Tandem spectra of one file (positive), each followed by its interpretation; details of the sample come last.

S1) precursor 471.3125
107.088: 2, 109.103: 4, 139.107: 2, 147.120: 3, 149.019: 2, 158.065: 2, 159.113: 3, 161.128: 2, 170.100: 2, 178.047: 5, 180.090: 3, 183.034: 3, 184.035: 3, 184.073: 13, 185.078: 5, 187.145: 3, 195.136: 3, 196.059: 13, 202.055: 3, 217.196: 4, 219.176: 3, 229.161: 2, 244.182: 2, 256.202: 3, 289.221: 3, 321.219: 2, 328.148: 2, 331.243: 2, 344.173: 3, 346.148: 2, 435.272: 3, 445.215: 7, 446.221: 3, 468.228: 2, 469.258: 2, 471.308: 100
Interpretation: No annotation. RT 336 s.

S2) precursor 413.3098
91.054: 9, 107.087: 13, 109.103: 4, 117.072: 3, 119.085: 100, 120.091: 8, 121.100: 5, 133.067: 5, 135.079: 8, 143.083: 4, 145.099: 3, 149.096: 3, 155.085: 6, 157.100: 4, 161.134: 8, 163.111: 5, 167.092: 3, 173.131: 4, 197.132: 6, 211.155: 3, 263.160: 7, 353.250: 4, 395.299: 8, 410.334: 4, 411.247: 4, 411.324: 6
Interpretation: Ion formula probably C27H41O3+. This ion alone may not settle the call. Estimated probability 0.61. RT 337 s.
Peak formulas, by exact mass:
91.054 C7H7+
107.087 C8H11+
119.085 C9H11+
121.100 C9H13+
155.085 C12H11+
197.132 C15H17+
353.250 C24H33O2+ (C3H8O lost)

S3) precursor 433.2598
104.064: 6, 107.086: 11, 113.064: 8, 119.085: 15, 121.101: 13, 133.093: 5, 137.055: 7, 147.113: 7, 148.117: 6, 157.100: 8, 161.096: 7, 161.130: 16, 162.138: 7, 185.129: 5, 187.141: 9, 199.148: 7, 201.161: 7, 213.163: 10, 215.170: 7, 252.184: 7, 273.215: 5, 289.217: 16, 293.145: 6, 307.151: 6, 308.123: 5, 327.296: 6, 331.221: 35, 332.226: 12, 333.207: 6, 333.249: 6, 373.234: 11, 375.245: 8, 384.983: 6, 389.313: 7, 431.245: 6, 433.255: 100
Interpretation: Ion formula probably C23H38NaO6+. This scan alone may not settle the call. RT 342 s.

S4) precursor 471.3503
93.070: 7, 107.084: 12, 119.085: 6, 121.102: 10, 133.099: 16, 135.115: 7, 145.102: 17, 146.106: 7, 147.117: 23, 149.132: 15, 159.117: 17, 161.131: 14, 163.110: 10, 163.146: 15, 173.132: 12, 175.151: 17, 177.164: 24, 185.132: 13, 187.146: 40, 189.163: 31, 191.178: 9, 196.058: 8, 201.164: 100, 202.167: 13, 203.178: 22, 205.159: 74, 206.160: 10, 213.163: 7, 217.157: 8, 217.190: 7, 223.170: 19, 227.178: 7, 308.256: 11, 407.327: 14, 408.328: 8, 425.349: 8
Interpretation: Likely formula C30H46O4 ([M+H]+, ion C30H47O4+). Class: Prenol lipids. This scan alone may not settle the call. Estimated probability 0.82. RT 342 s.
Peak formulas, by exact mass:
93.070 C7H9+
119.085 C9H11+
121.102 C9H13+
147.117 C11H15+
149.132 C11H17+
159.117 C12H15+
173.132 C13H17+
177.164 C13H21+
185.132 C14H17+
201.164 C15H21+
205.159 C14H21O+
213.163 C16H21+
223.170 C14H23O2+
227.178 C17H23+

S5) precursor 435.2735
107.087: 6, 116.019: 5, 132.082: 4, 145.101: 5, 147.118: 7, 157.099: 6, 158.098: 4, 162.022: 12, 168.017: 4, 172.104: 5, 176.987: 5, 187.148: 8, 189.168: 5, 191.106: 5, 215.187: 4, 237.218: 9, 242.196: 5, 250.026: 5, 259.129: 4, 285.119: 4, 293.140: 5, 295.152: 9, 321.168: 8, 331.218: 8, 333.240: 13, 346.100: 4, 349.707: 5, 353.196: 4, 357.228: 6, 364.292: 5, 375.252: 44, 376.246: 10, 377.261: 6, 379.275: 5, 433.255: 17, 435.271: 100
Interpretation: Ion formula probably C23H40NaO6+. Estimated probability 0.56. RT 358 s.
Peak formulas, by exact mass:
145.101 C11H13+
147.118 C11H15+
187.148 C14H19+
191.106 C12H15O2+
237.218 C14H30NaO+
259.129 C14H20NaO3+
295.152 C14H24NaO5+
321.168 C16H26NaO5+
333.240 C19H34NaO3+
357.228 C19H33O6+ (C4H7Na lost)
435.271 C23H40NaO6+ precursor

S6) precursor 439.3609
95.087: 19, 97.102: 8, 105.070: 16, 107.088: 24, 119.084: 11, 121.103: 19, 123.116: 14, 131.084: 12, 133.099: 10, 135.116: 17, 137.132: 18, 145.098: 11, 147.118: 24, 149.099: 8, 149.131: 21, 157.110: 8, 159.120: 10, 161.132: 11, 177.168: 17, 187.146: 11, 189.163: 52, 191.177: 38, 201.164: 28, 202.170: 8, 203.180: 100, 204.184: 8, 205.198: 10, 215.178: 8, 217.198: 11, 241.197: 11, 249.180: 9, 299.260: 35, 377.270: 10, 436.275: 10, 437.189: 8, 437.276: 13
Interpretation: The ion is C30H47O2+. This scan alone may not settle the call. RT 360 s.

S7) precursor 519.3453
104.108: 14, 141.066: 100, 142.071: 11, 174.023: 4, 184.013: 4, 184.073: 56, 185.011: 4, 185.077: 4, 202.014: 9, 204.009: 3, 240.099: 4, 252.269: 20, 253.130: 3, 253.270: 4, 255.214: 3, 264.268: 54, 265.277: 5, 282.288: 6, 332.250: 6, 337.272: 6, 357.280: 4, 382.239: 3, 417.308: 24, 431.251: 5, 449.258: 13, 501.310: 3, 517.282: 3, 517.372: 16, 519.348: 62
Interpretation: Fragments with one fitting formula: 141.066 C6H9N2O2+, 104.108 C5H14NO+. Candidate ion formulas, none certain: C29H47N2O6+ (73% of fragment height). RT 362 s.

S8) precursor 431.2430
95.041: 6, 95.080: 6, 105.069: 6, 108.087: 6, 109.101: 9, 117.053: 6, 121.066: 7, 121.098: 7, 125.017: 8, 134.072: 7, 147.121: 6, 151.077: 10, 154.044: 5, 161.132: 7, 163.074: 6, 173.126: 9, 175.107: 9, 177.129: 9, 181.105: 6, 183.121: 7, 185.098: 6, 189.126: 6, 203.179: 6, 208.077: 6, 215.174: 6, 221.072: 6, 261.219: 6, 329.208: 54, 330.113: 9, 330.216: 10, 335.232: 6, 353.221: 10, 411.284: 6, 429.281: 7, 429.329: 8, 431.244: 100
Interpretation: Ion formula probably C23H36NaO6+. RT 381 s.

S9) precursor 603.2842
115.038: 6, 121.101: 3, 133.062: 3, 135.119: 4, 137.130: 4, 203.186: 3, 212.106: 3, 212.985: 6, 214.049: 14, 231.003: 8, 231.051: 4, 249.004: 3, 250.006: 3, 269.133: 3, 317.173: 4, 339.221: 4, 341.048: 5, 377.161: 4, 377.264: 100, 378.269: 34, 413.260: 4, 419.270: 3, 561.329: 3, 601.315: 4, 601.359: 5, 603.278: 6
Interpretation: The ion is C27H48NaO11S+. This scan alone may not settle the call. RT 383 s.

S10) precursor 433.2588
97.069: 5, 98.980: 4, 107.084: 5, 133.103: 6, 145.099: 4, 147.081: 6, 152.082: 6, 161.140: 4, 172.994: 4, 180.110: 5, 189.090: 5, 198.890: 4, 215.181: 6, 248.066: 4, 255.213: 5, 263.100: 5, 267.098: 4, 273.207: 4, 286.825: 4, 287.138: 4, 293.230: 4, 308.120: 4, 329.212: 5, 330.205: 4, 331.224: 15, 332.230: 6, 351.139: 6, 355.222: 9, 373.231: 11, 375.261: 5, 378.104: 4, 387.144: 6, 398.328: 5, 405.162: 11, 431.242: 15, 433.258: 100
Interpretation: Ion formula probably C23H38NaO6+. RT 389 s.

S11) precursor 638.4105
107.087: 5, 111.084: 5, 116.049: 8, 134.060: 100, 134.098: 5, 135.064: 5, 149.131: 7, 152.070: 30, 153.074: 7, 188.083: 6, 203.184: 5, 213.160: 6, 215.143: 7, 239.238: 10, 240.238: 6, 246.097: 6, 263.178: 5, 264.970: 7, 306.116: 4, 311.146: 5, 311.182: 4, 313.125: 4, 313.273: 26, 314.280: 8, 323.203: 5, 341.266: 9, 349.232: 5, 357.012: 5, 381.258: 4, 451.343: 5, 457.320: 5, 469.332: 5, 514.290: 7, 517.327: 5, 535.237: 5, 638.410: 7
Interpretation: Ion formula probably C38H56NO7+. Estimated probability 0.52. RT 395 s.
Peak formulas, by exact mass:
116.049 C8H6N+
134.060 C8H8NO+
152.070 C8H10NO2+
215.143 C15H19O+
239.238 C16H31O+
246.097 C10H16NO6+
313.273 C19H37O3+
323.203 C22H27O2+
451.343 C27H47O5+
469.332 C30H45O4+
638.410 C38H56NO7+ precursor

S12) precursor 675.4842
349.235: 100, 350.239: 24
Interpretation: Ion formula probably C38H68NaO8+. Estimated probability 0.64. RT 396 s.
Peak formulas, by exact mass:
349.235 C19H34NaO4+

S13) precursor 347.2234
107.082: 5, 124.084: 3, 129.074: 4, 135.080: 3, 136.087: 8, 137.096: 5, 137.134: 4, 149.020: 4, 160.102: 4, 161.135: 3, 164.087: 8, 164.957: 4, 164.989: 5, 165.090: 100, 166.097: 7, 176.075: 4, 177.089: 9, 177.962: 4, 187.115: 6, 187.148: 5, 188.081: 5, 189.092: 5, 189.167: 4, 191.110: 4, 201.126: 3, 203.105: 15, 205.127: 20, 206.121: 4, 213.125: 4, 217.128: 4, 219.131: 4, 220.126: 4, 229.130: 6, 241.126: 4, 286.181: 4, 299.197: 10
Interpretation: Likely formula C21H30O4 ([M+H]+, ion C21H31O4+). RT 406 s.

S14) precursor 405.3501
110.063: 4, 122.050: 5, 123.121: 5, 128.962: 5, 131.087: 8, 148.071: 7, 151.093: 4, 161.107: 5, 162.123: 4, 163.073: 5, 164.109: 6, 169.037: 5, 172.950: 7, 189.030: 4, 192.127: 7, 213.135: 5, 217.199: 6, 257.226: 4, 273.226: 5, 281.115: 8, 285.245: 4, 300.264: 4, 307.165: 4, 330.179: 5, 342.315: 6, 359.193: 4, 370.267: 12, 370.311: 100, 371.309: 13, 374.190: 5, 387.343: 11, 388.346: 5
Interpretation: Ion formula probably C25H45N2O2+. Estimated probability 0.83. RT 416 s.
Peak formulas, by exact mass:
161.107 C10H13N2+
257.226 C19H29+
342.315 C24H40N+ (CH5NO2 lost)
370.311 C25H40NO+ (H2O + NH3 lost)
Chance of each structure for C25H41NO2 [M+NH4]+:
CCC1C(O)C2C3CCC(C(C)CC#N)C3(C)CCC2C2(C)CCC(O)CC12 (0.08)
CNC(=O)CCC(C)C1CCC2C3CC=C4CC(O)CCC4(C)C3CCC12C (0.06)
not listed (0.86)

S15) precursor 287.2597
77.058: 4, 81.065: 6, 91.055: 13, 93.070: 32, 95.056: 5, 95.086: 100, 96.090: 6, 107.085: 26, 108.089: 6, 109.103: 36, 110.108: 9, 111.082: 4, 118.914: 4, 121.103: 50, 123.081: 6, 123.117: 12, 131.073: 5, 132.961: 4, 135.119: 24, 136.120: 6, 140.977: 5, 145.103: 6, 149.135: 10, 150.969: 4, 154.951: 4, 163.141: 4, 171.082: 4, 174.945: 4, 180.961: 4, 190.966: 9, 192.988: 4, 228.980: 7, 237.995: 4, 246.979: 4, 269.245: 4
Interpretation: Ion formula probably C17H35O3+. This ion alone may not settle the call. Estimated probability 0.87. RT 421 s.
Peak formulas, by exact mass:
93.070 C7H9+
95.086 C7H11+
107.085 C8H11+
123.081 C8H11O+
123.117 C9H15+

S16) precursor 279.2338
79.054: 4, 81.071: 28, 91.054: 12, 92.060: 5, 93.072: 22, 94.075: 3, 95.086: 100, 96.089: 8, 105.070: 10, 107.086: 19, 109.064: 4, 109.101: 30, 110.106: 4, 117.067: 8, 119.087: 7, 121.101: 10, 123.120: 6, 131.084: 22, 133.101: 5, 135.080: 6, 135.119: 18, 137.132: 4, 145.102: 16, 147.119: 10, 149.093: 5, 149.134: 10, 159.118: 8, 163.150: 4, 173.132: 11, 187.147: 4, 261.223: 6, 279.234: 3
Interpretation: The ion is C18H31O2+. This scan alone may not settle the call. Estimated probability 0.98. RT 429 s.
Peak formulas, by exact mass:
81.071 C6H9+
91.054 C7H7+
95.086 C7H11+
105.070 C8H9+
107.086 C8H11+
109.101 C8H13+
121.101 C9H13+
133.101 C10H13+
261.223 C18H29O+ (H2O lost)
279.234 C18H31O2+ precursor

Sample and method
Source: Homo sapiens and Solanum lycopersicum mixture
MS platform: maXis
Extract: 70/30 methanol/water, SPE Oasis HLB
Material: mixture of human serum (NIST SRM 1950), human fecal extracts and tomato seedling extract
Serum percent: 0
Title: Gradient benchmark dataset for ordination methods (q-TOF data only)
